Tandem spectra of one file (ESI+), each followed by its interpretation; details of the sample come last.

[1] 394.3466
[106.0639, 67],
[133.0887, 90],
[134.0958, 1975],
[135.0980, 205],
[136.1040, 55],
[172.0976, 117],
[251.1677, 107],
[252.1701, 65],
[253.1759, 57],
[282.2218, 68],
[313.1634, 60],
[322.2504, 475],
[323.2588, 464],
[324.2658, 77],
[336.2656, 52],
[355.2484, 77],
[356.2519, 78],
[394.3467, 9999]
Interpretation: [M+H]+ of C28H43N; best candidate, uncertain: DODPA, CC(C)(C)CC(C)(C)c1ccc(Nc2ccc(C(C)(C)CC(C)(C)C)cc2)cc1. Class: Benzene and substituted derivatives. This scan alone may not settle the call. tR 659 s.
Ranked candidates for C28H43N [M+H]+: DODPA, CC(C)(C)CC(C)(C)c1ccc(Nc2ccc(C(C)(C)CC(C)(C)C)cc2)cc1 0.55; CCC(C)CC(C)(C)c1ccc(Nc2ccc(C(C)(C)CC(C)(C)C)cc2)cc1 0.13; CC(C)CCC(C)(C)c1ccc(Nc2ccc(C(C)(C)CC(C)(C)C)cc2)cc1 0.03; not listed 0.29
Peak formulas, by exact mass: 394.3467: C28H44N+ (precursor); 323.2588: C23H33N+•; 134.0958: C9H12N+

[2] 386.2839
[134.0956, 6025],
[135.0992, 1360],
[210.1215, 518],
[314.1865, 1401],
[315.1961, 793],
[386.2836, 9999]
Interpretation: C28H36N+; most likely C28H35N as [M+H]+. No structure assigned. This scan alone may not settle the call. tR 588 s.
Peak formulas, by exact mass: 386.2836: C28H36N+ (precursor); 315.1961: C23H25N+•; 134.0956: C9H12N+

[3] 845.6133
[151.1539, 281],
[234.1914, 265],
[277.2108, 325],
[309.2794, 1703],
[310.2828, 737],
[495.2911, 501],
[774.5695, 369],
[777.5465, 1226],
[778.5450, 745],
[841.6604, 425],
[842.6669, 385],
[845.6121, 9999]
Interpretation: Tentative composition C48H86NaO10+. This ion alone may not settle the call. tR 732 s.

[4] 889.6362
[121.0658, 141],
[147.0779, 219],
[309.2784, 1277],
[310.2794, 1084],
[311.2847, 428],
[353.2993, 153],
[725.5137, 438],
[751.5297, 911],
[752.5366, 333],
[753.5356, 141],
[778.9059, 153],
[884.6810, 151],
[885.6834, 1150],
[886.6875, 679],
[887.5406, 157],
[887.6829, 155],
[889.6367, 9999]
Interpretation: Tentative composition C50H90NaO11+. This ion alone may not settle the call. tR 729 s.

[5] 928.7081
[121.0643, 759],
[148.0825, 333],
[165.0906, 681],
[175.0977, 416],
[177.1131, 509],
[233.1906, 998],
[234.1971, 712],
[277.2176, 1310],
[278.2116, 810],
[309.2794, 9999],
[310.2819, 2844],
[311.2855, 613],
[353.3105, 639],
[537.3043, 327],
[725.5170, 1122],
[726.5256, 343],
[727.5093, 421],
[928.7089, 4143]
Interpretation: Tentative composition C52H98NO12+. tR 725 s.
Ranked candidates for C52H94O12 [M+NH4]+: CCCCCCCCC=CCCCCCCCC(=O)OCCOCCOCCOCCOCCOCCOCCOCCOCCOCCOc1ccc(CCCCCCCC)cc1 (in silico) 0.14; not listed 0.86
Peak formulas, by exact mass: 928.7089: C52H98NO12+ (precursor); 725.5170: C41H73O10+; 309.2794: C20H37O2+; 278.2116: C17H28NO2+; 277.2176: C18H29O2+; 233.1906: C16H25O+; 165.0906: C10H13O2+; 121.0643: C8H9O+

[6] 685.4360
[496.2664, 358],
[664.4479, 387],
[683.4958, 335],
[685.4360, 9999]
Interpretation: Tentative composition C42H63NaO4P+. This ion alone may not settle the call. tR 675 s.

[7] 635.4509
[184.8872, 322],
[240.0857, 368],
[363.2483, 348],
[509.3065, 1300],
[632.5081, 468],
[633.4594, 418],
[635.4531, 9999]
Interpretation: C35H64NaO8+; most likely C35H64O8 as [M+Na]+. No structure assigned. This scan alone may not settle the call. tR 668 s.
Peak formulas, by exact mass: 635.4531: C35H64NaO8+ (precursor); 509.3065: C26H46NaO8+; 363.2483: C20H36NaO4+

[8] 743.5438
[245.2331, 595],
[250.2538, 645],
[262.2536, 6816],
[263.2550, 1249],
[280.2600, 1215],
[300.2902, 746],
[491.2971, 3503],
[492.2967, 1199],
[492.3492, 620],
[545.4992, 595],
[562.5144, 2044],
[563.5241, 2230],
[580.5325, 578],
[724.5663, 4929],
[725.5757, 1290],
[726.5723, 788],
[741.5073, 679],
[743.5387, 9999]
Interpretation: Tentative composition C43H76NaO8+. This ion alone may not settle the call. tR 670 s.

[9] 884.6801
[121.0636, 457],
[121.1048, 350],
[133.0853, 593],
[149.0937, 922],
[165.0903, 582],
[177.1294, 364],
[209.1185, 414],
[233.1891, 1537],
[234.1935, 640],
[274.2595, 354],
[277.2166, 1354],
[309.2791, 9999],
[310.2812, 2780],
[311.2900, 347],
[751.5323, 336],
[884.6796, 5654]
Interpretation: C50H94NO11+; most likely C50H90O11 as [M+NH4]+. No structure assigned. tR 729 s.
Ranked candidates for C50H90O11 [M+NH4]+: CCCCCCCCC=CCCCCCCCC(=O)OCCOCCOCCOCCOCCOCCOCCOCCOCCOc1ccc(CCCCCCCC)cc1 (in silico) 0.20; not listed 0.80
Peak formulas, by exact mass: 884.6796: C50H94NO11+ (precursor); 309.2791: C20H37O2+; 277.2166: C18H29O2+; 233.1891: C16H25O+; 209.1185: C12H17O3+; 165.0903: C10H13O2+

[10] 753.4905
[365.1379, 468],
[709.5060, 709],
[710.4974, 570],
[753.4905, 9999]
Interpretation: Tentative composition C38H74O12P+. This scan alone may not settle the call. tR 619 s.

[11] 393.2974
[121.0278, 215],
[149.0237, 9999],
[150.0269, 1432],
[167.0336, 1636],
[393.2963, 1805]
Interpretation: C22H42NaO4+; most likely C22H42O4 as [M+Na]+. No structure assigned. tR 597 s.

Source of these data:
Organism or sample type: Cyanobacteria
Acquired on: maXis
Data set: Cyanobacteria Plate 32 33 34
